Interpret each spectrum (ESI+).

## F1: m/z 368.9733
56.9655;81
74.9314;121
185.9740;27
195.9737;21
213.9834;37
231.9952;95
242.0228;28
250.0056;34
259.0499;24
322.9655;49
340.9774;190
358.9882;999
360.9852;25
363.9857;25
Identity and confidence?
Likely inorganic or metal-containing ion. Retention 2.9 min.

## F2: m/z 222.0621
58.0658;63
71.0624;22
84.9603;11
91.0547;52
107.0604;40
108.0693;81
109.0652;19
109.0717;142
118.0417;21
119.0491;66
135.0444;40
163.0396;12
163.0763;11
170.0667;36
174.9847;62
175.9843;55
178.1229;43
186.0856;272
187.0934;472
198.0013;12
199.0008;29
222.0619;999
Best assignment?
Composition C10H10ClN4+; not identified further. What was isolated is the M+1 isotope of that ion. Retention 3.0 min.

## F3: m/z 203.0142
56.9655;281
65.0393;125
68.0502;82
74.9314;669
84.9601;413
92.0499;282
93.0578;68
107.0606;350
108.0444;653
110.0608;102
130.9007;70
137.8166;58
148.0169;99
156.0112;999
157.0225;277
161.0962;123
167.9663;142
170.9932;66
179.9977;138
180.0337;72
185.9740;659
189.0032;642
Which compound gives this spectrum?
Low-mass fragments fit 107.0606 C6H7N2+, 68.0502 C4H6N+, 65.0393 C5H5+. Retention 3.2 min.

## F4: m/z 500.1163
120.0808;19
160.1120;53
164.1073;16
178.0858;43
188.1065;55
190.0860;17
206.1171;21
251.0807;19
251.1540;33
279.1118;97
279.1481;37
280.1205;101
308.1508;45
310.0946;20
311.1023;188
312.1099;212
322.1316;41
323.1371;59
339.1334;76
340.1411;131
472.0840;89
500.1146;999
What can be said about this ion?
Low-mass fragments fit 164.1073 C10H14NO+, 160.1120 C11H14N+, 120.0808 C8H10N+. Retention 3.3 min.

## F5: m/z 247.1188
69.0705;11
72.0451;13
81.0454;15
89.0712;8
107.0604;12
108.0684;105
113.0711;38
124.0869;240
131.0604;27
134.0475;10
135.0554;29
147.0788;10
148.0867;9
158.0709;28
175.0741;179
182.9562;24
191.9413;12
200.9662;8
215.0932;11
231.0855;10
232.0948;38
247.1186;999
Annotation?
[M+H]+ of C12H14N4O2; best candidate, uncertain: 4-N-(2,6-dimethoxypyrimidin-4-yl)benzene-1,4-diamine, COc1cc(Nc2ccc(N)cc2)nc(OC)n1. Retention 3.8 min.
Ranked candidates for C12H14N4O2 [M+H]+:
4-N-(2,6-dimethoxypyrimidin-4-yl)benzene-1,4-diamine, COc1cc(Nc2ccc(N)cc2)nc(OC)n1: 0.55
other: 0.45
Fragment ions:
247.1186 precursor
232.0948 C11H12N4O2+•
215.0932 C11H11N4O+ loss of CH4O
175.0741 C9H9N3O+•
158.0709 C9H8N3+ loss of C3H7NO2
135.0554 C7H7N2O+
131.0604 C8H7N2+
124.0869 C6H10N3+
113.0711 C5H9N2O+
108.0684 C6H8N2+•
107.0604 C6H7N2+
81.0454 C4H5N2+
72.0451 C3H6NO+
69.0705 C5H9+

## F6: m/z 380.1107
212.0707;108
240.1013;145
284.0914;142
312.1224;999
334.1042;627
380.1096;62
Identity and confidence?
Ranked ion formulas (unconfirmed): C19H17F3NO4+ 0.62; C19H19NNaO6+ 0.35. The first would be C19H16F3NO4 as [M+H]+. Assuming C19H17F3NO4+: peaks explained: 334.1042 C18H15F3NO2+, 284.0914 C16H14NO4+, 240.1013 C15H14NO2+, 212.0707 C13H10NO2+. Retention 4.4 min.

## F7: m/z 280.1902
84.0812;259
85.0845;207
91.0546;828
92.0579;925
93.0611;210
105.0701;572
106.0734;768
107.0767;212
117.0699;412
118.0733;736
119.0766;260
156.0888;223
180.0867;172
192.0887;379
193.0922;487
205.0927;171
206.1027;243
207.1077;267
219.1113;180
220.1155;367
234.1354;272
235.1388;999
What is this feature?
Low-mass fragments fit 117.0699 C9H9+, 105.0701 C8H9+, 91.0546 C7H7+, 84.0812 C5H10N+. Retention 4.5 min.

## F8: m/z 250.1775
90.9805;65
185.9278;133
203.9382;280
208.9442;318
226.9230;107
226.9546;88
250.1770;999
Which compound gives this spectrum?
Likely inorganic or metal-containing ion. Retention 5.3 min.

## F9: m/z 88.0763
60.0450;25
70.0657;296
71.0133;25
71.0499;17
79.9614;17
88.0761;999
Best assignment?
Precursor loses H2O to 70.0657. Low-mass fragments fit 71.0499 C4H7O+, 70.0657 C4H8N+, 60.0450 C2H6NO+. Retention 6.6 min.

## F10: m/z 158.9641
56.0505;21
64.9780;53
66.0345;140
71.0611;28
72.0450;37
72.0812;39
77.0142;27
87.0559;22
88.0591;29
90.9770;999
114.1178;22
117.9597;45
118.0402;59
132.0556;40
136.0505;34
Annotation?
Likely inorganic or metal-containing ion. Retention 9.8 min.

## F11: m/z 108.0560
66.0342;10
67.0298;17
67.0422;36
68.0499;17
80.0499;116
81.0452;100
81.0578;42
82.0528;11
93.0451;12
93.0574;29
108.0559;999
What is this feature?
C5H6N3+; most likely C5H5N3 as [M+H]+. No structure assigned. Retention 9.8 min.

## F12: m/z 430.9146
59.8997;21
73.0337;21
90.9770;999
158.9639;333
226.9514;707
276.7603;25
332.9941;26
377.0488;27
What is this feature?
Reads as salt cluster ion (C6H6O12Na7+). Retention 11.0 min.

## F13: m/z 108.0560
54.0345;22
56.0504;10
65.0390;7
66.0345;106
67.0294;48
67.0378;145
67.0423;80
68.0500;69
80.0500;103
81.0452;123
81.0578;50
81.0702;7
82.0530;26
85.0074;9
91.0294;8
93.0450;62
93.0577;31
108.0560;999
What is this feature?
Composition C5H6N3+; not identified further. Retention 11.9 min.
Fragment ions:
108.0560 precursor
91.0294 C5H3N2+ loss of NH3
81.0452 C4H5N2+ loss of HCN
68.0500 C4H6N+ loss of CN2
67.0294 C3H3N2+ loss of C2H3N
66.0345 C4H4N+ loss of CH2N2
54.0345 C3H4N+ loss of C2H2N2

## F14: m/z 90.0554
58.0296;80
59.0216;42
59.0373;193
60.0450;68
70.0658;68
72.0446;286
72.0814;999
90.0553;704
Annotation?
Tentative composition C3H8NO2+. Retention 12.0 min.

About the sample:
Mass spectrometer: Q Exactive Plus
Sample metadata: extract: methanol/dichloromethane/ethyl acetate/acetonitrile 1:1:1:1; method: C18 reverse phase, positive mode, Q Exactive Plus; run type: standard
Project: Universtiy of Oklahoma USA soils 2019
MassIVE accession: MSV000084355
